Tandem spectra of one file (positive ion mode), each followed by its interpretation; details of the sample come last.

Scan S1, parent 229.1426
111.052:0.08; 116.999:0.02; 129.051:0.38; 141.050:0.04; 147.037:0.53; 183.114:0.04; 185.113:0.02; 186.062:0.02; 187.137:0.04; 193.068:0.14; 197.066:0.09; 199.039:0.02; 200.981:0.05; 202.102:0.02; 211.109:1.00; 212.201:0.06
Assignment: Tentative composition C12H21O4+. A better scan would help confirm this. Some main peaks are unassigned, so the spectrum may be mixed. Retention time: 10.4 min.

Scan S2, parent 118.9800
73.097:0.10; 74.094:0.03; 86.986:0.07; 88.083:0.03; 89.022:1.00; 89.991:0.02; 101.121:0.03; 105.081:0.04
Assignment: Reads as inorganic or metal-containing ion. A better scan would help confirm this. Retention time: 10.4 min.

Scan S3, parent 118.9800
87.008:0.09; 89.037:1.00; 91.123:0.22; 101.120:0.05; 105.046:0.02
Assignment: Reads as inorganic or metal-containing ion. A better scan would help confirm this. Retention time: 10.4 min.

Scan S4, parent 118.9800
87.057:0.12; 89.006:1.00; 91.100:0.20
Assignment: Reads as inorganic or metal-containing ion. A better scan would help confirm this. Retention time: 10.4 min.

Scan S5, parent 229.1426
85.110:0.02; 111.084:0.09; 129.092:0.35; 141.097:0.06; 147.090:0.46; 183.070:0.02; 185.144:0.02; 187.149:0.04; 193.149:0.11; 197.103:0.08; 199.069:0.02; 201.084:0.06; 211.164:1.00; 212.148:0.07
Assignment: Tentative composition C12H21O4+. A better scan would help confirm this. Some main peaks are unassigned, so the spectrum may be mixed. Retention time: 10.4 min.

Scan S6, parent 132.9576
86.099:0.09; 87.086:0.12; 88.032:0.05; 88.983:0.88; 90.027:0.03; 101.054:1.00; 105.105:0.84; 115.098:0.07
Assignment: Reads as inorganic or metal-containing ion. A better scan would help confirm this. Retention time: 10.4 min.

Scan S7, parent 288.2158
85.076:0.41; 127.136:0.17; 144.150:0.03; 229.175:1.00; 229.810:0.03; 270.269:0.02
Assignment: Tentative composition C15H30NO4+. A better scan would help confirm this. Some main peaks are unassigned, so the spectrum may be mixed. Retention time: 10.4 min.

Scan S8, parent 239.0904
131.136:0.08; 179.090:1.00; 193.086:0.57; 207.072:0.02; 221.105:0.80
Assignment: Tentative composition C12H15O5+. A better scan would help confirm this. Retention time: 10.4 min.

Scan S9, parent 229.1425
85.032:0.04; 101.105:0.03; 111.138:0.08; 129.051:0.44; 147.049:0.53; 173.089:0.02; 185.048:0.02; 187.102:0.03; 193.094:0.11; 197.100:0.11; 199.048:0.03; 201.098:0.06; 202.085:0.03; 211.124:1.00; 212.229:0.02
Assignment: Tentative composition C12H21O4+. A better scan would help confirm this. Some main peaks are unassigned, so the spectrum may be mixed. Retention time: 10.4 min.

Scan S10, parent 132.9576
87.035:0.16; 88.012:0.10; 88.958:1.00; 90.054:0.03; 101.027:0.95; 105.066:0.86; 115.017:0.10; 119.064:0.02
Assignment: Reads as inorganic or metal-containing ion. A better scan would help confirm this. Retention time: 10.4 min.

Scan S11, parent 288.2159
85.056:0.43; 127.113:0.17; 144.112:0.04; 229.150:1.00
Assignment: Tentative composition C15H30NO4+. A better scan would help confirm this. Some main peaks are unassigned, so the spectrum may be mixed. Retention time: 10.4 min.

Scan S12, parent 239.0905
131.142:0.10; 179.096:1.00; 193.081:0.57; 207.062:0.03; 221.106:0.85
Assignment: Tentative composition C12H15O5+. A better scan would help confirm this. Some main peaks are unassigned, so the spectrum may be mixed. Retention time: 10.4 min.

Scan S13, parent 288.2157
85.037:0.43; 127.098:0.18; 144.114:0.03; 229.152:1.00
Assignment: Tentative composition C15H30NO4+. A better scan would help confirm this. Some main peaks are unassigned, so the spectrum may be mixed. Retention time: 10.4 min.

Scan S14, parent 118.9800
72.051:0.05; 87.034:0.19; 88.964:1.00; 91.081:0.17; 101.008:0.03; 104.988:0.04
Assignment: Reads as inorganic or metal-containing ion. A better scan would help confirm this. Retention time: 10.4 min.

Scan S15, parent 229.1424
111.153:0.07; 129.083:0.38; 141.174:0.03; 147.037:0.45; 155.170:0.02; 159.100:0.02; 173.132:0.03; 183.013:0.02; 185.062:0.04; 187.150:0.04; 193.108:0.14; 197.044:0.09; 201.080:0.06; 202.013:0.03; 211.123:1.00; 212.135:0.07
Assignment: Tentative composition C12H21O4+. A better scan would help confirm this. Some main peaks are unassigned, so the spectrum may be mixed. Retention time: 10.4 min.

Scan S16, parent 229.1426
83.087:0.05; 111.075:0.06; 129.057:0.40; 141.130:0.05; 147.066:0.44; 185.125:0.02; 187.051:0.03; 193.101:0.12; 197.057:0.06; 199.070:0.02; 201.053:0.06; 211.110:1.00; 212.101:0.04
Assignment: Ion formula C12H21O4+; adduct and structure open. A better scan would help confirm this. Some main peaks are unassigned, so the spectrum may be mixed. Retention time: 10.4 min.

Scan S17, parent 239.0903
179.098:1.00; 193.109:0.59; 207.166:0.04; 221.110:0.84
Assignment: Tentative composition C12H15O5+. A better scan would help confirm this. Some main peaks are unassigned, so the spectrum may be mixed. Retention time: 10.4 min.

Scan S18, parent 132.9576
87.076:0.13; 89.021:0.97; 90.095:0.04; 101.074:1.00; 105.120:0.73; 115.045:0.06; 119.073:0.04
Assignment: Reads as inorganic or metal-containing ion. A better scan would help confirm this. Retention time: 10.4 min.

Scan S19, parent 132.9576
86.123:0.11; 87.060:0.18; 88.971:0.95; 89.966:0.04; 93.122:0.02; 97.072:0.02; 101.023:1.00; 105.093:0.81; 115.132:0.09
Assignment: Reads as inorganic or metal-containing ion. A better scan would help confirm this. Retention time: 10.4 min.

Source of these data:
Organism: Homo sapiens
Instrument: LTQ Orbitrap Velos (Thermo Scientific)
Material: maternal plasma
Dataset: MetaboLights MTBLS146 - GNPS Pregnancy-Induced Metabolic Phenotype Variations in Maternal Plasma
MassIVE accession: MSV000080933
